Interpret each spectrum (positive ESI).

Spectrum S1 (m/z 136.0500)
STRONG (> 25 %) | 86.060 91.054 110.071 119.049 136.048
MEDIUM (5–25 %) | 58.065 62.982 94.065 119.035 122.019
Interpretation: Fragments with one fitting formula: 91.054 C7H7+, 58.065 C3H8N+. Commonly read as 91.054 (benzyl or tropylium), though other structures fit. No formula scored well. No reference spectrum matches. Retention 18 s.

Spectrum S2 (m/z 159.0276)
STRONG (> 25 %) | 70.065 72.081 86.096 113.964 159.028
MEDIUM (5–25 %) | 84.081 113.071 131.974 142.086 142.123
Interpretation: No formula scored well. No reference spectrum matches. Retention 20 s.

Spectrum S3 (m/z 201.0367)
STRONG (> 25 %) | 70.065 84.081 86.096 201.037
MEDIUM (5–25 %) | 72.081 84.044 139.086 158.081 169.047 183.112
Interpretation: No formula scored well. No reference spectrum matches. Retention 21 s.

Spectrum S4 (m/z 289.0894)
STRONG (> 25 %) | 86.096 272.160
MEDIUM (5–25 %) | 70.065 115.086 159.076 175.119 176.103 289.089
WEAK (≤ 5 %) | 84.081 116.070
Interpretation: Fragments with one fitting formula: 159.076 C6H11N2O3+, 115.086 C5H11N2O+, 86.096 C5H12N+, 70.065 C4H8N+. Commonly read as 86.096 (leucine or isoleucine immonium), though other structures fit. No formula scored well. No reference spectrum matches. Retention 22 s.

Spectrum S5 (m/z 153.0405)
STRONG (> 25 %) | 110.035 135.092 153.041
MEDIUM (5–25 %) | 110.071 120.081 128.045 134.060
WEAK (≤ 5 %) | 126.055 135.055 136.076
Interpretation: Likely formula C5H4N4O2 ([M+H]+, ion C5H5N4O2+). Retention 22 s.

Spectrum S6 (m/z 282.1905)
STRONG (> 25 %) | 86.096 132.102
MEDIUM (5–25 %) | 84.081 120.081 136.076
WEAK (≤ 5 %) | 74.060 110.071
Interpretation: Ion formula probably C12H28NO6+. The call may need more than this one scan. Estimated probability 0.67. Retention 24 s.
Candidates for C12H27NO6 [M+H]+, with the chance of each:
OCCOCCOCCOCCN(CCO)CCO: 0.27
OCCOCCNCCOCCOCCOCCO: 0.06
OCCNCCOCCOCCOCCOCCO: 0.03
something else: 0.64
Assigned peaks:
m/z 74.060 C3H8NO+
m/z 84.081 C5H10N+
m/z 86.096 C5H12N+
m/z 120.081 C8H10N+
m/z 132.102 C6H14NO2+
m/z 136.076 C8H10NO+

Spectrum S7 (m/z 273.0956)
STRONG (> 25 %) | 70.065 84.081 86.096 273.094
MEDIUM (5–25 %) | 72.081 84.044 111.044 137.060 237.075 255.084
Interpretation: Losses from the precursor: 2 H2O to 237.075, C6H10O5 to 111.044. Fragments with one fitting formula: 111.044 C6H7O2+, 86.096 C5H12N+, 84.081 C5H10N+, 84.044 C4H6NO+, 72.081 C4H10N+, 70.065 C4H8N+. Commonly read as 86.096 (leucine or isoleucine immonium), 84.081 (lysine or pipecolate immonium), 84.044 (glutamate or glutamine fragment), though other structures fit. No formula scored well. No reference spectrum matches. Retention 26 s.

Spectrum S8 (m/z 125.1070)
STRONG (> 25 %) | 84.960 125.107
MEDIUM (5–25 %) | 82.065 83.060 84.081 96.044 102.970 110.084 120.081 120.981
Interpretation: Ion formula C7H13N2+; adduct and structure open. This scan alone may not settle the call. Retention 28 s.

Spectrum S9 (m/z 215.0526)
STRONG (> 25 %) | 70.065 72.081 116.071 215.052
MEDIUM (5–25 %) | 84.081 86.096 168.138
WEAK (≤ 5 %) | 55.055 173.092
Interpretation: No formula scored well. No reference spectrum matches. Retention 29 s.

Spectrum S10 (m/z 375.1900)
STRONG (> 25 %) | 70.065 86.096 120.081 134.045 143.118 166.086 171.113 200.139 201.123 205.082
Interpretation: Fragments with one fitting formula: 171.113 C8H15N2O2+, 143.118 C7H15N2O+, 120.081 C8H10N+, 86.096 C5H12N+, 70.065 C4H8N+. Commonly read as 120.081 (phenylalanine immonium), 86.096 (leucine or isoleucine immonium), 70.065 (proline immonium), though other structures fit. Ranked ion formulas (unconfirmed): C20H27N2O5+ (score 0.15, explains 90%). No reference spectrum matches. Retention 30 s.

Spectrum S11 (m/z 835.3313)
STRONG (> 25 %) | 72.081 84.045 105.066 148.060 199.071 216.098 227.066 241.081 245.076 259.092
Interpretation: Fragments with one fitting formula: 105.066 C3H9N2O2+, 84.045 C4H6NO+, 72.081 C4H10N+. Commonly read as 84.045 (glutamate or glutamine fragment), though other structures fit. No formula scored well. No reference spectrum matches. Retention 30 s.

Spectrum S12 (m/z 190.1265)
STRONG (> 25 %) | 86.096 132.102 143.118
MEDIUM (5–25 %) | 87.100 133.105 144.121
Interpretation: Likely formula C8H16N2O3 ([M+H]+, ion C8H17N2O3+). Class: Carboxylic acids and derivatives. The selected precursor is its M+1 isotope peak. Estimated probability 0.91. Retention 34 s.

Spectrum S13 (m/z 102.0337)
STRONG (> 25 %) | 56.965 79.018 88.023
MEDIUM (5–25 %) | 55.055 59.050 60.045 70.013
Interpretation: No formula scored well. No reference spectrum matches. Retention 35 s.

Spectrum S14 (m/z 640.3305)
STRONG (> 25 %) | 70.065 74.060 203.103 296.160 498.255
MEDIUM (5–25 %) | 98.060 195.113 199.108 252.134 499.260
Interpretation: Fragments with one fitting formula: 98.060 C5H8NO+, 74.060 C3H8NO+, 70.065 C4H8N+. Commonly read as 70.065 (proline immonium), though other structures fit. No formula scored well. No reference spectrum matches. Retention 41 s.

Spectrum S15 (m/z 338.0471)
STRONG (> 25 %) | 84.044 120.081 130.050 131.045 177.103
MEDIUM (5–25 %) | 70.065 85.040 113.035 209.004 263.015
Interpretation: Losses from the precursor: C2H5NO2 to 263.015, C5H7NO3 to 209.004. Ranked ion formulas (unconfirmed): C10H16N3O6S2+ (score 0.78, explains 93%). The first would be C10H15N3O6S2 as [M+H]+. If C10H16N3O6S2+: assigned ions: 263.015 C8H11N2O4S2+, 209.004 C5H9N2O3S2+, 177.103 C10H13N2O+, 131.045 C4H7N2O3+, 130.050 C5H8NO3+, 120.081 C8H10N+, 113.035 C4H5N2O2+, 85.040 C3H5N2O+, 84.044 C4H6NO+, 70.065 C4H8N+. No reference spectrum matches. Retention 42 s.

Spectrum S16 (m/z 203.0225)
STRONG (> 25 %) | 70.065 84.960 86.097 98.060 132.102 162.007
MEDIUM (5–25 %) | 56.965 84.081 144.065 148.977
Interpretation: Losses from the precursor: C6H10O4 to 56.965. Fragments with one fitting formula: 98.060 C5H8NO+, 70.065 C4H8N+. Commonly read as 70.065 (proline immonium), though other structures fit. No formula scored well. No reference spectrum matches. Retention 42 s.

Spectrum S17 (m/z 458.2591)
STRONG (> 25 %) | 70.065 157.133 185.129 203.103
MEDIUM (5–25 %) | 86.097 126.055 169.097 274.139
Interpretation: Tentatively CC(C)CC(NC(=O)C(C)NC(=O)C1CCCN1C(=O)C(N)CO)C(=O)NC(C)C(=O)O or a related isomer (C20H35N5O7, [M+H]+). Estimated probability 0.51. Retention 48 s.
Assigned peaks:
m/z 70.065 C4H8N+
m/z 86.097 C5H12N+
m/z 126.055 C6H8NO2+
m/z 157.133 C8H17N2O+
m/z 169.097 C8H13N2O2+
m/z 185.129 C9H17N2O2+
m/z 203.103 C8H15N2O4+
m/z 274.139 C11H20N3O5+

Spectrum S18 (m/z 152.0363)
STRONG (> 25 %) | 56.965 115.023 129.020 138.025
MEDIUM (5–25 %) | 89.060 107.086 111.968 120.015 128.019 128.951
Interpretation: Fragments with one fitting formula: 89.060 C4H9O2+. Commonly read as 89.060 (polyethylene glycol unit), though other structures fit. No formula scored well. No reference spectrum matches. Retention 51 s.

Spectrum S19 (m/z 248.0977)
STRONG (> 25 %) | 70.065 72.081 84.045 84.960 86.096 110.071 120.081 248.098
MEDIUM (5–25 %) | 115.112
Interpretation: Fragments with one fitting formula: 110.071 C5H8N3+. Commonly read as 110.071 (histidine immonium), though other structures fit. No formula scored well. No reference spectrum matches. Retention 52 s.

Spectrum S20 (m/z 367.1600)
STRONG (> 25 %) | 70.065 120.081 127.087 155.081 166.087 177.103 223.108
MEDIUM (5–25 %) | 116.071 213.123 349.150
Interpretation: Likely formula C16H22N4O6 ([M+H]+, ion C16H23N4O6+). Estimated probability 0.83. Retention 53 s.
Candidates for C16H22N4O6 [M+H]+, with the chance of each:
NC(CO)C(=O)NCC(=O)NCC(=O)NC(Cc1ccccc1)C(=O)O: 0.38
something else: 0.62
Assigned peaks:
m/z 70.065 C4H8N+
m/z 116.071 C5H10NO2+
m/z 120.081 C8H10N+
m/z 127.087 C6H11N2O+
m/z 155.081 C7H11N2O2+
m/z 166.087 C9H12NO2+
m/z 177.103 C10H13N2O+
m/z 213.123 C10H17N2O3+
m/z 223.108 C11H15N2O3+
m/z 349.150 C16H21N4O5+

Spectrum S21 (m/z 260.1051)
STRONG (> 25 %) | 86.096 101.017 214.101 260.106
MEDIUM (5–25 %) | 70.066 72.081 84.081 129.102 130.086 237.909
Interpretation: Losses from the precursor: CH2O2 to 214.101. Fragments with one fitting formula: 130.086 C6H12NO2+, 129.102 C6H13N2O+, 86.096 C5H12N+, 84.081 C5H10N+, 72.081 C4H10N+, 70.066 C4H8N+. Commonly read as 86.096 (leucine or isoleucine immonium), 84.081 (lysine or pipecolate immonium), though other structures fit. Ranked ion formulas (unconfirmed): C10H18N3O3S+ (score 0.48, explains 89%). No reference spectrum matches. Retention 57 s.

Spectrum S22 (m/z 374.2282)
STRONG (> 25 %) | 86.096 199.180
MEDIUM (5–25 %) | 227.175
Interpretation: Tentatively Ile-Ile-Glu, CCC(C)C(N)C(=O)NC(C(=O)NC(CCC(=O)O)C(=O)O)C(C)CC or a related isomer (C17H31N3O6, [M+H]+). Estimated probability 0.51. Retention 58 s.
Candidates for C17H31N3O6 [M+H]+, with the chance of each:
Ile-Ile-Glu, CCC(C)C(N)C(=O)NC(C(=O)NC(CCC(=O)O)C(=O)O)C(C)CC: 0.08
Leu-Leu-Glu, CC(C)CC(N)C(=O)NC(CC(C)C)C(=O)NC(CCC(=O)O)C(=O)O: 0.08
Ile-Leu-Glu, CCC(C)C(N)C(=O)NC(CC(C)C)C(=O)NC(CCC(=O)O)C(=O)O: 0.07
Leu-Ile-Glu, CCC(C)C(NC(=O)C(N)CC(C)C)C(=O)NC(CCC(=O)O)C(=O)O: 0.05
something else: 0.72
Assigned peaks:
m/z 86.096 C5H12N+
m/z 199.180 C11H23N2O+
m/z 227.175 C12H23N2O2+

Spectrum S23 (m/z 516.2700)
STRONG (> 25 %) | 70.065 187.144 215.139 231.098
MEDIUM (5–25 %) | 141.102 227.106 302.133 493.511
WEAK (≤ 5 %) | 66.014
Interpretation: Fragments with one fitting formula: 141.102 C7H13N2O+, 70.065 C4H8N+. Commonly read as 70.065 (proline immonium), though other structures fit. Ranked ion formulas (unconfirmed): C27H38N3O7+ (score 0.41, explains 82%). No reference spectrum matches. Retention 61 s.

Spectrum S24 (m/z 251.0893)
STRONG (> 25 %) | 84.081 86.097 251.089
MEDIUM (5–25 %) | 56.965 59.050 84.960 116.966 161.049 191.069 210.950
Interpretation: Losses from the precursor: C2H4O2 to 191.069. Fragments with one fitting formula: 86.097 C5H12N+, 84.081 C5H10N+, 59.050 C3H7O+. Commonly read as 86.097 (leucine or isoleucine immonium), 84.081 (lysine or pipecolate immonium), though other structures fit. No formula scored well. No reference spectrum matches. Retention 64 s.

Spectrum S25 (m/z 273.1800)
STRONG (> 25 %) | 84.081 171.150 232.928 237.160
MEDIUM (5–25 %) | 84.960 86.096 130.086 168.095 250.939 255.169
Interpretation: Likely formula C13H24N2O4 ([M+H]+, ion C13H25N2O4+). Estimated probability 0.78. Retention 69 s.
Assigned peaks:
m/z 84.081 C5H10N+
m/z 86.096 C5H12N+
m/z 130.086 C6H12NO2+
m/z 171.150 C9H19N2O+
m/z 237.160 C13H21N2O2+
m/z 255.169 C13H23N2O3+

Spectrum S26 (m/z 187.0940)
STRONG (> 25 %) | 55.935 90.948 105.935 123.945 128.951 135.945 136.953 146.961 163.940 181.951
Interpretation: No formula scored well. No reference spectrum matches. Retention 75 s.

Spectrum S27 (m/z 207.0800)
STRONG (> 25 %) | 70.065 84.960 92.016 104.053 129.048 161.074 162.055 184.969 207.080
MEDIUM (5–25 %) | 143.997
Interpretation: Losses from the precursor: CH2O2 to 161.074. Fragments with one fitting formula: 70.065 C4H8N+. Commonly read as 70.065 (proline immonium), though other structures fit. No formula scored well. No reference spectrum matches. Retention 87 s.

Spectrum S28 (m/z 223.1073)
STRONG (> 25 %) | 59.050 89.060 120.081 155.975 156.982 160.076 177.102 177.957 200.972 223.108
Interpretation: Likely formula C11H14N2O3 ([M+H]+, ion C11H15N2O3+). Estimated probability 0.82. Retention 94 s.
Assigned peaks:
m/z 59.050 C3H7O+
m/z 120.081 C8H10N+
m/z 160.076 C10H10NO+
m/z 177.102 C10H13N2O+
m/z 223.108 C11H15N2O3+ (precursor)

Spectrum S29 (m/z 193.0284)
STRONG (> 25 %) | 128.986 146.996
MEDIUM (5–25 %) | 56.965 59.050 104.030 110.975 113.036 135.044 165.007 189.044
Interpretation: Likely calcium adduct ion: CaC7H9N2O2+. Estimated probability 0.55. Retention 104 s.

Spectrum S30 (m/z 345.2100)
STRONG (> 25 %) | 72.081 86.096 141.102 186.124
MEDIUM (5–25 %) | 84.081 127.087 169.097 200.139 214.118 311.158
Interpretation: Likely formula C15H28N4O5 ([M+H]+, ion C15H29N4O5+). Estimated probability 0.70. Retention 115 s.
Assigned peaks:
m/z 72.081 C4H10N+
m/z 84.081 C5H10N+
m/z 86.096 C5H12N+
m/z 127.087 C6H11N2O+
m/z 141.102 C7H13N2O+
m/z 169.097 C8H13N2O2+
m/z 186.124 C8H16N3O2+
m/z 200.139 C9H18N3O2+
m/z 214.118 C9H16N3O3+

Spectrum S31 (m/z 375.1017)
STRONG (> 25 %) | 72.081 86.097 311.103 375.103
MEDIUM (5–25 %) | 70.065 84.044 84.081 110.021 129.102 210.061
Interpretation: Fragments with one fitting formula: 86.097 C5H12N+, 84.081 C5H10N+, 84.044 C4H6NO+, 72.081 C4H10N+, 70.065 C4H8N+. Commonly read as 86.097 (leucine or isoleucine immonium), though other structures fit. Ranked ion formulas (unconfirmed): C18H19N2O5S+ (score 0.09, explains 88%). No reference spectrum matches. Retention 120 s.

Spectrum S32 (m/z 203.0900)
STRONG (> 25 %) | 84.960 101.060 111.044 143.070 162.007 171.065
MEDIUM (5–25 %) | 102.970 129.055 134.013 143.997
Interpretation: Fragments with one fitting formula: 143.070 C7H11O3+, 129.055 C6H9O3+, 111.044 C6H7O2+, 101.060 C5H9O2+. No formula scored well. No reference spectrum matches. Retention 121 s.

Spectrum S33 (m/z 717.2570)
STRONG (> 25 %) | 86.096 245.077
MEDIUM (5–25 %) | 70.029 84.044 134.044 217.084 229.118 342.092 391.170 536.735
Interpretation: Fragments with one fitting formula: 86.096 C5H12N+, 84.044 C4H6NO+, 70.029 C3H4NO+. Commonly read as 86.096 (leucine or isoleucine immonium), though other structures fit. No formula scored well. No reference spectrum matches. Retention 124 s.

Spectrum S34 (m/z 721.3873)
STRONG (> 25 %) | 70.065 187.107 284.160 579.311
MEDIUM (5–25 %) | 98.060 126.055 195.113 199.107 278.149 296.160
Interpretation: Fragments with one fitting formula: 126.055 C6H8NO2+, 98.060 C5H8NO+, 70.065 C4H8N+. Commonly read as 70.065 (proline immonium), though other structures fit. No formula scored well. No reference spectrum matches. Retention 131 s.

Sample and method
Source: Homo sapiens
MS platform: Q Exactive
Preparation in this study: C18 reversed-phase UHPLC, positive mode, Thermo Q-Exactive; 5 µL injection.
This injection: time: 16:00; method: C18 reversed-phase, positive mode, Q Exactive
Title: SEED - - part 1 Jan 2018
Tags: SEED, Human
Repository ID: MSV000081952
